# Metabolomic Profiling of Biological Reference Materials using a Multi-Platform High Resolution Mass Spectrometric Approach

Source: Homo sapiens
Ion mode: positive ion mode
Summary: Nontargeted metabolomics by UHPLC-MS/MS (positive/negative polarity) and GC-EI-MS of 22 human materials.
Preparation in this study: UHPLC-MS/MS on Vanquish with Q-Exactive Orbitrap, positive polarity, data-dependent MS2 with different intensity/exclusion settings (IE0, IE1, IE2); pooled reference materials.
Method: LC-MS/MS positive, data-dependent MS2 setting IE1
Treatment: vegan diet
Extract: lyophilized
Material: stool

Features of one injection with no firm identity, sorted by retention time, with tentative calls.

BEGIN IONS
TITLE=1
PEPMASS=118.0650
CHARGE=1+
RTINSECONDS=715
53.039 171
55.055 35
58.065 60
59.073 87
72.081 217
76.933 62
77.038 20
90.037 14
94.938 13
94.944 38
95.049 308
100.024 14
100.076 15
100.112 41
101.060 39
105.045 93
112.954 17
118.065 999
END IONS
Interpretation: The ion is C8H8N+.

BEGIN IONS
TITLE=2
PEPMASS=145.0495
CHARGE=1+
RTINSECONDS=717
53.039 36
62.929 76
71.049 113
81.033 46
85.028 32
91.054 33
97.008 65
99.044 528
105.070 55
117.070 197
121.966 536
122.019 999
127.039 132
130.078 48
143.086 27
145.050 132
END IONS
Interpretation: The ion is C6H9O4+.

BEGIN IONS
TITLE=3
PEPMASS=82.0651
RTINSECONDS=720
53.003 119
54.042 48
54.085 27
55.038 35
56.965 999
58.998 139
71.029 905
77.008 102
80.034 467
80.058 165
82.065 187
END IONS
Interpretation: The ion is C5H8N+. This ion alone may not settle the call. Much of the strong signal is not assigned to this ion.

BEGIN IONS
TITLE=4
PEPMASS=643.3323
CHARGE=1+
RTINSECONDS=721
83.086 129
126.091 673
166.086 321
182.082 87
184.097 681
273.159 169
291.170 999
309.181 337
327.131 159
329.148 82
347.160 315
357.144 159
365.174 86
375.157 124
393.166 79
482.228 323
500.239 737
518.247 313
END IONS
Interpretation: By mass alone: 126.091 C7H12NO+, 83.086 C6H11+.

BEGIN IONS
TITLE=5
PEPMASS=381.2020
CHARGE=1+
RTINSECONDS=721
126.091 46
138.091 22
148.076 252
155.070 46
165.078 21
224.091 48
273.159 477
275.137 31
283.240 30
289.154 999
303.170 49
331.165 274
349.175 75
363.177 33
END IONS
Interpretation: Formula candidates: C19H29N2O6+ (86% of fragment height). If right, neutral C19H28N2O6, [M+H]+. Under C19H29N2O6+: fragment formulas: 349.175 C18H25N2O5+, 331.165 C18H23N2O4+, 303.170 C17H23N2O3+, 289.154 C16H21N2O3+, 273.159 C16H21N2O2+, 224.091 C11H14NO4+, 155.070 C8H11O3+, 148.076 C9H10NO+, 126.091 C7H12NO+.

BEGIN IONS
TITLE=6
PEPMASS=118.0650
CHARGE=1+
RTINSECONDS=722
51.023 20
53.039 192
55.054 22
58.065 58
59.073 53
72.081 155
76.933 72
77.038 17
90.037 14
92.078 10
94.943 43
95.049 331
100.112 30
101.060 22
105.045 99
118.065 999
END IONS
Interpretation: The ion is C8H8N+.

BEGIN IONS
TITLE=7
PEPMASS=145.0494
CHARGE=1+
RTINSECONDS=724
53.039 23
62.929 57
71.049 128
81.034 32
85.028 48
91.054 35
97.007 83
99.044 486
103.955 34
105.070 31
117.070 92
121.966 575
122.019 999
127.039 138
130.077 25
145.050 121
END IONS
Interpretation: The ion is C6H9O4+.

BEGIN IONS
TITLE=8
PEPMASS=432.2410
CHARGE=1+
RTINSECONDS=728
89.060 113
99.080 130 C6H11O+
120.065 137 C4H10NO3+
126.091 116 C7H12NO+
146.027 634 C5H8NO2S+
187.078 113 C9H15O2S+
204.105 672 C9H18NO2S+
228.105 133 C11H18NO2S+
276.126 190 C12H22NO4S+
293.211 207 C18H29O3+
300.126 182 C14H22NO4S+
316.156 265
318.137 452 C14H24NO5S+
368.224 116 C20H34NO3S+
396.220 173 C21H34NO4S+
414.231 999 C21H36NO5S+
414.337 769
432.241 766 C21H38NO6S+ (precursor)
END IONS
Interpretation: Ion C21H38NO6S+, likely [M+H]+ of C21H37NO6S; structure open. A better scan would help confirm this.
